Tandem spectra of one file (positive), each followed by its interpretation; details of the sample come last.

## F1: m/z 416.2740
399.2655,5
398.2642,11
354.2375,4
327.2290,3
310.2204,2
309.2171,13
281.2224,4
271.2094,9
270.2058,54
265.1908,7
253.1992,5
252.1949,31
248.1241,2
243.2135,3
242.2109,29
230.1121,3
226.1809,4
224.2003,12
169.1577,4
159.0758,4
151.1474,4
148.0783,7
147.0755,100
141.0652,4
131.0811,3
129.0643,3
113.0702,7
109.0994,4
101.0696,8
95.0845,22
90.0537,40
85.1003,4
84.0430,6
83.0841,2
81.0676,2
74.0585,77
C20H38N3O6+; most likely C20H37N3O6 as [M+H]+. No structure assigned. Retention 9.1 min.

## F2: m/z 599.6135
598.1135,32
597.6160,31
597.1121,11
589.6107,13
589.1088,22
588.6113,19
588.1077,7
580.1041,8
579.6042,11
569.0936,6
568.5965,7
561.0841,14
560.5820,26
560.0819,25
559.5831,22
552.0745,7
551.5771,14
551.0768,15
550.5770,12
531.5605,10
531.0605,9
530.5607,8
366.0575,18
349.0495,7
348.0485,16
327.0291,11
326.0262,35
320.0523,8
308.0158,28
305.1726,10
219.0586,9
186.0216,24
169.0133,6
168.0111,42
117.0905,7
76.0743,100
Precursor loses HF to 579.6042. Low-mass fragments fit 117.0905 C6H13O2+. Retention 9.3 min.

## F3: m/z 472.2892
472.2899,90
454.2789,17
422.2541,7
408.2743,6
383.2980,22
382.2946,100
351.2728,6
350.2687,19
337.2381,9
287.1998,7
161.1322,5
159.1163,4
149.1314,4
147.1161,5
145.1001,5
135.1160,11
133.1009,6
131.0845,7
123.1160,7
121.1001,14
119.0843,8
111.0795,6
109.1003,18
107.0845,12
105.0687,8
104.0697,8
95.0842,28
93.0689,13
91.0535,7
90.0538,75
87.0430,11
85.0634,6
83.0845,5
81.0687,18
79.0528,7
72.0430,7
Low-mass fragments fit 147.1161 C11H15+, 145.1001 C11H13+, 135.1160 C10H15+, 131.0845 C10H11+, 123.1160 C9H15+, 121.1001 C9H13+, 119.0843 C9H11+, 111.0795 C7H11O+, 109.1003 C8H13+, 107.0845 C8H11+, 105.0687 C8H9+, 104.0697 C4H10NO2+, 93.0689 C7H9+, 91.0535 C7H7+, 90.0538 C3H8NO2+, 87.0430 C4H7O2+, 81.0687 C6H9+. Retention 9.3 min.

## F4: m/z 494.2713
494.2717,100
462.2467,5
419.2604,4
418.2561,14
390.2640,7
C24H41NNaO8+; most likely C24H41NO8 as [M+Na]+. No structure assigned. Retention 9.3 min.

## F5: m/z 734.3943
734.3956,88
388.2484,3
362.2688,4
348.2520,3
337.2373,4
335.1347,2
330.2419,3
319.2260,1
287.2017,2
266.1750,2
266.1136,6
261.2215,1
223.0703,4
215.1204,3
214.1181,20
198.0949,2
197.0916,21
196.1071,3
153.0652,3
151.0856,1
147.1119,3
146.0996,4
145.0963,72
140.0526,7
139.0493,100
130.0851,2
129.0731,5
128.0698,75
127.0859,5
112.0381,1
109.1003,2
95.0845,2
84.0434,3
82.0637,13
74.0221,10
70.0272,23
Low-mass fragments fit 145.0963 C6H13N2O2+, 139.0493 C6H7N2O2+, 128.0698 C6H10NO2+, 127.0859 C6H11N2O+. Retention 9.6 min.

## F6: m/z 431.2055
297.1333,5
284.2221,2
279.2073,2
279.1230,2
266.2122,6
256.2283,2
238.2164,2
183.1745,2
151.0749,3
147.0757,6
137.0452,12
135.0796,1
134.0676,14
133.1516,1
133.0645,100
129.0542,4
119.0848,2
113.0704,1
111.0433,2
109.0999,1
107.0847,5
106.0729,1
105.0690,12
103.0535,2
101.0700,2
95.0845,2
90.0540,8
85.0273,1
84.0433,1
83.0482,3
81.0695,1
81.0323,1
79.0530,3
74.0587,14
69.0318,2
Low-mass fragments fit 147.0757 C5H11N2O3+, 137.0452 C5H5N4O+, 107.0847 C8H11+, 105.0690 C8H9+, 90.0540 C3H8NO2+. Retention 9.9 min.

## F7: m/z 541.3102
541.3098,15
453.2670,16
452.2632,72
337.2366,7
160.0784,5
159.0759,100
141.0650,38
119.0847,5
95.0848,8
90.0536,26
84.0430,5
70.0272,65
Tentative composition C27H45N2O9+. Confidence 0.68. Retention 10.1 min.
Peaks: m/z 84.0430 C4H6NO+; m/z 90.0536 C3H8NO2+; m/z 95.0848 C7H11+; m/z 119.0847 C9H11+; m/z 141.0650 C6H9N2O2+; m/z 159.0759 C6H11N2O3+; m/z 452.2632 C27H36N2O4+•; m/z 541.3098 C27H45N2O9+ (precursor)

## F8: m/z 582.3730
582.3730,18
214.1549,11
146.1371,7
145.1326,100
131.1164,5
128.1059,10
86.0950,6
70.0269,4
Low-mass fragments fit 145.1326 C7H17N2O+, 128.1059 C7H14NO+. Tentative formulas, best first: C30H52N3O8+ 0.17. Retention 10.1 min.

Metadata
Organism: Burkholderia cenocepacia
Instrument: impact II
Strain: J2315
Method: positive mode, impact II
Medium: synthetic CF sputum medium (SCFM2)
Data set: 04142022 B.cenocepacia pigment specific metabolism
